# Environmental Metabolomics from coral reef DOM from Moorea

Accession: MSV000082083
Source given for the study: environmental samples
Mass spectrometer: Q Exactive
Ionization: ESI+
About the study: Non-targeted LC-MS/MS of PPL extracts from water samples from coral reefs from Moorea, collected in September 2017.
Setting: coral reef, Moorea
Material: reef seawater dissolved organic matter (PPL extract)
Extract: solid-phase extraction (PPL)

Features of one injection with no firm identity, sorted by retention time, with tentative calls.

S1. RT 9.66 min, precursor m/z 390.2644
top, > 50 %: 86.097 132.102
high, 15–50 %: 79.055 81.070 91.054 93.070 95.085 97.065 105.070 107.085 109.065 109.101 119.086 121.102 130.086 131.086 133.102 135.117 143.086 145.101 157.102 171.117 187.112 213.164 226.144 284.296 358.311 373.199
mid, 4–15 %: 83.050 95.049 111.044 159.117 185.133 188.116 355.189 372.263
ID: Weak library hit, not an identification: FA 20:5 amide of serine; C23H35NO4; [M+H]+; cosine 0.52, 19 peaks. Formula: undetermined. Low-mass fragments fit 171.117 C13H15+, 159.117 C12H15+, 157.102 C12H13+, 145.101 C11H13+, 143.086 C11H11+, 135.117 C10H15+, 133.102 C10H13+, 132.102 C6H14NO2+, 131.086 C10H11+, 130.086 C6H12NO2+, 121.102 C9H13+, 119.086 C9H11+, 111.044 C6H7O2+, 109.101 C8H13+, 109.065 C7H9O+, 107.085 C8H11+, 105.070 C8H9+, 97.065 C6H9O+, 95.085 C7H11+, 95.049 C6H7O+, 93.070 C7H9+, 91.054 C7H7+, 86.097 C5H12N+, 83.050 C5H7O+, 81.070 C6H9+, 79.055 C6H7+. Commonly read as 91.054 (benzyl or tropylium), 86.097 (leucine or isoleucine immonium), though other structures fit.

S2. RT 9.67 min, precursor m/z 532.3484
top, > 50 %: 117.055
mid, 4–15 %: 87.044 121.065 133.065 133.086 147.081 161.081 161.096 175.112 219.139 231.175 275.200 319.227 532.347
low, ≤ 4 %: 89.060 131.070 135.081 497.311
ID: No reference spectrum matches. Formula: undetermined. Low-mass fragments fit 161.081 C7H13O4+, 133.086 C6H13O3+, 121.065 C8H9O+, 117.055 C5H9O3+, 87.044 C4H7O2+.

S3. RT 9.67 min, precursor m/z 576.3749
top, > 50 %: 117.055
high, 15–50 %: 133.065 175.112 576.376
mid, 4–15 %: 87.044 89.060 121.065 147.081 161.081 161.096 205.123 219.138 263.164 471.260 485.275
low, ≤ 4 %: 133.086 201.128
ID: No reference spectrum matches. Formula: undetermined. Low-mass fragments fit 161.081 C7H13O4+, 117.055 C5H9O3+, 89.060 C4H9O2+, 87.044 C4H7O2+.
